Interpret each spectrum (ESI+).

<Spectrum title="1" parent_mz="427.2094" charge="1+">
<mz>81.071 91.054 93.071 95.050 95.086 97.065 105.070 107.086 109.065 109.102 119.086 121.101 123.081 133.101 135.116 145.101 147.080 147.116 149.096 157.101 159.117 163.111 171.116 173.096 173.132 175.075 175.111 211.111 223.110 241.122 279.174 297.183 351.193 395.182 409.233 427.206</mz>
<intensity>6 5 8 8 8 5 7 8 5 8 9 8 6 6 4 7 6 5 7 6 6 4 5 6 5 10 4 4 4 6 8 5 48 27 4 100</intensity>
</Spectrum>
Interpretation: Fragments with one fitting formula: 159.117 C12H15+, 123.081 C8H11O+, 121.101 C9H13+, 119.086 C9H11+, 109.102 C8H13+, 109.065 C7H9O+, 107.086 C8H11+, 105.070 C8H9+, 97.065 C6H9O+, 95.086 C7H11+, 95.050 C6H7O+, 93.071 C7H9+, 91.054 C7H7+, 81.071 C6H9+. Retention time: 10.2 min.

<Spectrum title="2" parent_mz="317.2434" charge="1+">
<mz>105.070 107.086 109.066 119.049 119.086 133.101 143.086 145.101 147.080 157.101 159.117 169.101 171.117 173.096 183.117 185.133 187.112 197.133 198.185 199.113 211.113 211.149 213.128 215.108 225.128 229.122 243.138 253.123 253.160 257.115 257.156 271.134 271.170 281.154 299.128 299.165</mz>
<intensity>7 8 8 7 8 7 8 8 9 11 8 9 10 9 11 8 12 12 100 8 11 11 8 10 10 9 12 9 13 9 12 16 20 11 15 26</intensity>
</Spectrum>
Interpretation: Fragments with one fitting formula: 109.066 C7H9O+, 107.086 C8H11+, 105.070 C8H9+. Retention time: 7.0 min.

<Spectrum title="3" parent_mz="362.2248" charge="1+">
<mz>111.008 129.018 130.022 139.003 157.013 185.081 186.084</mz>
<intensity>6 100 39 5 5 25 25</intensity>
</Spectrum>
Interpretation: Tentatively Tributyl citrate, CCCCOC(=O)CC(O)(CC(=O)OCCCC)C(=O)OCCCC (C18H32O7, [M+H]+). The selected precursor is its M+1 isotope peak. Retention time: 10.5 min.

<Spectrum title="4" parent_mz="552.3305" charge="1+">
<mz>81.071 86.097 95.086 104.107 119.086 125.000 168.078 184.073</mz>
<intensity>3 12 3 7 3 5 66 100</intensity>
<ann>"" "C5H12N+" "" "C5H14NO+" "" "C2H6O4P+" "C5H15NO3P+" "C5H15NO4P+"</ann>
</Spectrum>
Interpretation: A weak lead: PC 18:1;O, C26H50NO9P, [M+H]+. This scan alone may not settle the call. Retention time: 10.0 min.

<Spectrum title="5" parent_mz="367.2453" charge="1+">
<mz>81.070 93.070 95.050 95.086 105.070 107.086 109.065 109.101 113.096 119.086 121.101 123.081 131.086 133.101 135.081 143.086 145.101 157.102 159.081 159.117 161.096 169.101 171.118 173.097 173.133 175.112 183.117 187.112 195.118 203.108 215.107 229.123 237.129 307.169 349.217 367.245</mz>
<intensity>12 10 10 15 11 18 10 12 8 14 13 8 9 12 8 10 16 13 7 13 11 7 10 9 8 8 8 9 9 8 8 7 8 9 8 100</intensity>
<ann>"C6H9+" "C7H9+" "C6H7O+" "C7H11+" "C8H9+" "C8H11+" "C7H9O+" "C8H13+" "C7H13O+" "C9H11+" "C9H13+" "C8H11O+" "C10H11+" "" "C9H11O+" "C11H11+" "" "" "C11H11O+" "C12H15+" "C11H13O+" "C13H13+" "C13H15+" "" "C13H17+" "C12H15O+" "C14H15+" "C13H15O+" "" "" "" "" "" "" "" "precursor"</ann>
</Spectrum>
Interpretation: Ion C19H36NaO5+, likely [M+Na]+ of C19H36O5; structure open. Another ion of the same compound would help confirm this. Retention time: 10.1 min.

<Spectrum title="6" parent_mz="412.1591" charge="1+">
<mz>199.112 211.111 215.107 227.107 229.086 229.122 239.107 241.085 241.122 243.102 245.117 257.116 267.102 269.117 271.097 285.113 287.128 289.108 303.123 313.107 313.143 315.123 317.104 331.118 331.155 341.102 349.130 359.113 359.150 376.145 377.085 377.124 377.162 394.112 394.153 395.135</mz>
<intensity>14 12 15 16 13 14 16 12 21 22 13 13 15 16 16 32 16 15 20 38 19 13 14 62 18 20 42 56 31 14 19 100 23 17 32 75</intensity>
<ann>"C14H15O+" "C15H15O+" "C14H15O2+" "C15H15O2+" "C14H13O3+" "" "C16H15O2+" "" "C16H17O2+" "C15H15O3+" "C15H17O3+" "" "C17H15O3+" "C17H17O3+" "C16H15O4+" "C17H17O4+" "C17H19O4+" "C16H17O5+" "C17H19O5+" "C18H17O5+" "" "C18H19O5+" "C17H17O6+" "C18H19O6+" "" "C19H17O6+" "C18H21O7+" "C19H19O7+" "" "" "" "C19H21O8+" "" "" "" "C19H23O9+"</ann>
</Spectrum>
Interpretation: Ion C19H26NO9+, likely [M+NH4]+ of C19H22O9; structure open. Retention time: 3.4 min.

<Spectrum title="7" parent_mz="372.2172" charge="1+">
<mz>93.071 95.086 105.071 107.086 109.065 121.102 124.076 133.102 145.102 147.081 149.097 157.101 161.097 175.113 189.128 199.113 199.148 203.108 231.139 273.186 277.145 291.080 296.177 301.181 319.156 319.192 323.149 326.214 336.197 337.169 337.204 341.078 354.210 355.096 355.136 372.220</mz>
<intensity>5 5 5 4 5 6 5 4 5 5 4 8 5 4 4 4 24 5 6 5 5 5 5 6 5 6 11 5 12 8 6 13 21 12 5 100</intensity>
<ann>"C7H9+" "C7H11+" "C8H9+" "C8H11+" "C7H9O+" "C9H13+" "C7H10NO+" "" "" "C10H11O+" "C10H13O+" "" "C11H13O+" "C12H15O+" "C13H17O+" "C14H15O+" "C15H19+" "C13H15O2+" "C15H19O2+" "C18H25O2+" "C16H21O4+" "" "" "C19H25O3+" "" "C19H27O4+" "" "" "C22H26NO2+" "" "C22H27NO2+•" "" "" "" "" "precursor"</ann>
</Spectrum>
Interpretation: Tentative composition C22H30NO4+. Retention time: 8.2 min.

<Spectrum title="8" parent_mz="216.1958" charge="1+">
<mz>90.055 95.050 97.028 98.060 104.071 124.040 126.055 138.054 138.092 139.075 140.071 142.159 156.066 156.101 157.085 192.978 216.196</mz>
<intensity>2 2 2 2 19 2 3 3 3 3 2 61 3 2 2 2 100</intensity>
<ann>"" "" "" "" "C4H10NO2+" "" "" "" "" "" "" "C9H20N+" "" "" "" "" "precursor"</ann>
</Spectrum>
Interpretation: Ion C12H26NO2+, likely [M+H]+ of C12H25NO2; structure open. Class: Carboxylic acids and derivatives. This scan alone may not settle the call. Retention time: 0.8 min.

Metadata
Source given for the study: environmental samples
Acquired on: Q Exactive
Preparation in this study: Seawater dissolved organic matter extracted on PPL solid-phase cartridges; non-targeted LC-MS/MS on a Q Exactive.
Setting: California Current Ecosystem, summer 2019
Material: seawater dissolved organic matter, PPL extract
Extract: PPL solid-phase extraction
Study: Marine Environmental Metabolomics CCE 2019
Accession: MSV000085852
